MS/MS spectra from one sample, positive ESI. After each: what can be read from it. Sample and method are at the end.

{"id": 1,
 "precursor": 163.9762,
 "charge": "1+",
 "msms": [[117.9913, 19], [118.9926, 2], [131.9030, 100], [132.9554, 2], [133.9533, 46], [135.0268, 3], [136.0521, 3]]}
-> Likely inorganic or metal-containing ion. A better scan would help confirm this. (p = 0.78). Eluted at 1048 s.

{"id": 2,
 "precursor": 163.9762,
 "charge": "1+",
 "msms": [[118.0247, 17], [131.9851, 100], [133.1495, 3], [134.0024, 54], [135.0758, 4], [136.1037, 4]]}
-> Probably not a sample metabolite as such: nickel adduct ion, NiC7H6O+. A better scan would help confirm this. (p = 0.62). Eluted at 1047 s.

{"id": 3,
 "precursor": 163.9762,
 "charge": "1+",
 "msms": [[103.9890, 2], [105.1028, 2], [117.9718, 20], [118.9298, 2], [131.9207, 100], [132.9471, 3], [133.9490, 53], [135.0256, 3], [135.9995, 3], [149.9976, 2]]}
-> Likely inorganic or metal-containing ion. A better scan would help confirm this. (p = 0.65). Eluted at 1036 s.

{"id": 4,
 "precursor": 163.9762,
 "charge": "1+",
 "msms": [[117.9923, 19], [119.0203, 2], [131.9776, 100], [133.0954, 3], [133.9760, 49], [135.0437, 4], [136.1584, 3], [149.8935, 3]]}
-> Likely inorganic or metal-containing ion. A better scan would help confirm this. (p = 0.66). Eluted at 1039 s.

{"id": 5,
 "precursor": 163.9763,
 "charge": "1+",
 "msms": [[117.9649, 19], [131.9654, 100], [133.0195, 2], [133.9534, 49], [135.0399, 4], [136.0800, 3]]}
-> Likely inorganic or metal-containing ion. A better scan would help confirm this. (p = 0.75). Eluted at 1057 s.

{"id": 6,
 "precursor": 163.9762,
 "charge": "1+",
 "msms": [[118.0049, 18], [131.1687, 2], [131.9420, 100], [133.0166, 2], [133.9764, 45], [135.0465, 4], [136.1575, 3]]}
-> Likely inorganic or metal-containing ion. A better scan would help confirm this. (p = 0.71). Eluted at 1037 s.

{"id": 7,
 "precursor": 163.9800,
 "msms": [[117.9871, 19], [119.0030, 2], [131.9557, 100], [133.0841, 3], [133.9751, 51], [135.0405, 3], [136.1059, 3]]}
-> Likely inorganic or metal-containing ion. A better scan would help confirm this. (p = 0.78). Eluted at 1061 s.

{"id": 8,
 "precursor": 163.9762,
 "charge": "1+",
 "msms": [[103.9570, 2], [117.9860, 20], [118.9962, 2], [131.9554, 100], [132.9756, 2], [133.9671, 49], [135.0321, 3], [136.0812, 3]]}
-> Likely inorganic or metal-containing ion. A better scan would help confirm this. (p = 0.78). Eluted at 1034 s.

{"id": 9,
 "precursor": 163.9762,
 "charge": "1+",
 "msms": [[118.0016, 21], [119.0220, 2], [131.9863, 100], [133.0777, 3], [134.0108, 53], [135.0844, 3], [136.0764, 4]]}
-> Likely inorganic or metal-containing ion. A better scan would help confirm this. (p = 0.68). Eluted at 1062 s.

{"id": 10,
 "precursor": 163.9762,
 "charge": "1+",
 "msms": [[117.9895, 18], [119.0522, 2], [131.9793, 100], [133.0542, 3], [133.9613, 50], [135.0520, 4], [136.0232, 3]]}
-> Likely inorganic or metal-containing ion. A better scan would help confirm this. (p = 0.75). Eluted at 1052 s.

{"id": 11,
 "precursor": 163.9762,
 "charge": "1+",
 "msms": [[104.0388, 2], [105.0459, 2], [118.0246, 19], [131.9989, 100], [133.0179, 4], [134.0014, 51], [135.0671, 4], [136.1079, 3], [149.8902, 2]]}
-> Likely inorganic or metal-containing ion. A better scan would help confirm this. (p = 0.74). Eluted at 1056 s.

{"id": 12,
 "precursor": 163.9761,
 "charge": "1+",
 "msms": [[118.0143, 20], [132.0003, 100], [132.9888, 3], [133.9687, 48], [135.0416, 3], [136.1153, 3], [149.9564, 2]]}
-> Likely inorganic or metal-containing ion. A better scan would help confirm this. (p = 0.69). Eluted at 1040 s.

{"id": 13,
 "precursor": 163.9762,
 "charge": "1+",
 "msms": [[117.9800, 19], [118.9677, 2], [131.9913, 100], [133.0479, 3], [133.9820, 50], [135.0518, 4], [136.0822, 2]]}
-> Likely inorganic or metal-containing ion. A better scan would help confirm this. (p = 0.76). Eluted at 1043 s.

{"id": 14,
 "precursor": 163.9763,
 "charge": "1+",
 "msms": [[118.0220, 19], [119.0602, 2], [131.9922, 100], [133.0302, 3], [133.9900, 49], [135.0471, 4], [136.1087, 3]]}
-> Likely inorganic or metal-containing ion. A better scan would help confirm this. (p = 0.77). Eluted at 1049 s.

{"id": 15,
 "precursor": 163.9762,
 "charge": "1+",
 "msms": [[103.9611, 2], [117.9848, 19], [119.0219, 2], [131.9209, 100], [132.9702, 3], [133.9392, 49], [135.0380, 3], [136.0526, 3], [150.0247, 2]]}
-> Likely inorganic or metal-containing ion. A better scan would help confirm this. (p = 0.71). Eluted at 1063 s.

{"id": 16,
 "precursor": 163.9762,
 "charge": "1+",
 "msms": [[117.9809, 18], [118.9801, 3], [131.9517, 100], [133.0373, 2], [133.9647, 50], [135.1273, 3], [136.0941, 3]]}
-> Likely inorganic or metal-containing ion. (p = 0.80). Eluted at 1033 s.

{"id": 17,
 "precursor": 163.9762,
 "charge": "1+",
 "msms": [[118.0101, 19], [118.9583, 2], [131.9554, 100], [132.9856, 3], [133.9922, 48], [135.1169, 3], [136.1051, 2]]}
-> Likely inorganic or metal-containing ion. A better scan would help confirm this. (p = 0.73). Eluted at 1042 s.

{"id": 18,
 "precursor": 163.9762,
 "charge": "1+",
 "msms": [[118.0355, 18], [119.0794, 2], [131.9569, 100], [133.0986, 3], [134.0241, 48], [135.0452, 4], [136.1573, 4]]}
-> Probably not a sample metabolite as such: iron adduct ion, FeC3H8O4+. A better scan would help confirm this. (p = 0.83). Eluted at 1038 s.

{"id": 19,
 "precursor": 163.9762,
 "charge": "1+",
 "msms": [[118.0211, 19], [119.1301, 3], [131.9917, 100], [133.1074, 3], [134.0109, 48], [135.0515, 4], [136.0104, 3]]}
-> Likely inorganic or metal-containing ion. A better scan would help confirm this. (p = 0.75). Eluted at 1051 s.

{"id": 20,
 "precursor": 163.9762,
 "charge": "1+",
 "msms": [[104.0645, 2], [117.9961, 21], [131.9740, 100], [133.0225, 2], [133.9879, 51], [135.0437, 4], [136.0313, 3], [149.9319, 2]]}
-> Likely inorganic or metal-containing ion. A better scan would help confirm this. (p = 0.70). Eluted at 1044 s.

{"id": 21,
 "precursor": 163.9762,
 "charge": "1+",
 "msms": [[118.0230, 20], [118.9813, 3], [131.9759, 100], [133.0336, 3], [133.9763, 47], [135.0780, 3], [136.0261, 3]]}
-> Likely inorganic or metal-containing ion. A better scan would help confirm this. (p = 0.71). Eluted at 1053 s.

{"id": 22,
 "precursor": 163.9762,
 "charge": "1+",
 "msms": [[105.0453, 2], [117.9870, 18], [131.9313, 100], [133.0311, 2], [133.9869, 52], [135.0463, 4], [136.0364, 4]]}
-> Likely inorganic or metal-containing ion. A better scan would help confirm this. (p = 0.74). Eluted at 1054 s.

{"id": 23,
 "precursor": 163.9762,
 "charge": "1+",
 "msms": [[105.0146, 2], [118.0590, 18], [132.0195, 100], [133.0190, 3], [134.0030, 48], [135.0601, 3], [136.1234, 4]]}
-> Likely inorganic or metal-containing ion. A better scan would help confirm this. (p = 0.74). Eluted at 1059 s.

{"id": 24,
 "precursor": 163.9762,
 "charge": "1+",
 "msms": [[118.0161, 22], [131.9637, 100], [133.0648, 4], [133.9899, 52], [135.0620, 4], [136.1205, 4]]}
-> Likely inorganic or metal-containing ion. A better scan would help confirm this. (p = 0.72). Eluted at 1058 s.

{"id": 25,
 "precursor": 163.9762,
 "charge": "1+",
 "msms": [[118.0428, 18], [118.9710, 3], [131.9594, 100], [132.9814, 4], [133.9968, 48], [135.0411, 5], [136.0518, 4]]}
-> Likely inorganic or metal-containing ion. A better scan would help confirm this. (p = 0.70). Eluted at 1064 s.

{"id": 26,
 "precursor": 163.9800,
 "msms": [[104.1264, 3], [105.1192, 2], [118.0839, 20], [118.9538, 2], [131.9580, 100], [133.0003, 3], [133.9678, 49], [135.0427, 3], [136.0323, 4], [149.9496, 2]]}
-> Likely inorganic or metal-containing ion. A better scan would help confirm this. (p = 0.78). Eluted at 1050 s.

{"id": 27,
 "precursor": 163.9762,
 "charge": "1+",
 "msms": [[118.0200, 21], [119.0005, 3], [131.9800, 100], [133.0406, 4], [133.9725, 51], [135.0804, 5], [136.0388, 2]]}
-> Likely inorganic or metal-containing ion. A better scan would help confirm this. (p = 0.70). Eluted at 1060 s.

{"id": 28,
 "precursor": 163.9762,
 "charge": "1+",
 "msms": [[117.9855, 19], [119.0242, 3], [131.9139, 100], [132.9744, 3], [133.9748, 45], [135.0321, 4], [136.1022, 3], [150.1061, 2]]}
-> Likely inorganic or metal-containing ion. A better scan would help confirm this. (p = 0.61). Eluted at 1055 s.

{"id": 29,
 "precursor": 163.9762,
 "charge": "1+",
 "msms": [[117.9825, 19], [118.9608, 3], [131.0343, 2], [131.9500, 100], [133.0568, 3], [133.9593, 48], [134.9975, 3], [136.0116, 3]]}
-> Likely inorganic or metal-containing ion. (p = 0.80). Eluted at 1045 s.

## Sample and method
Mass spectrometer: LTQ Orbitrap Velos (Thermo Scientific)
Study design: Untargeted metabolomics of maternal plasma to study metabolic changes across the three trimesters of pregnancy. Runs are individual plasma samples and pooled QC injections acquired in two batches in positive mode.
Run type: pooled QC
Data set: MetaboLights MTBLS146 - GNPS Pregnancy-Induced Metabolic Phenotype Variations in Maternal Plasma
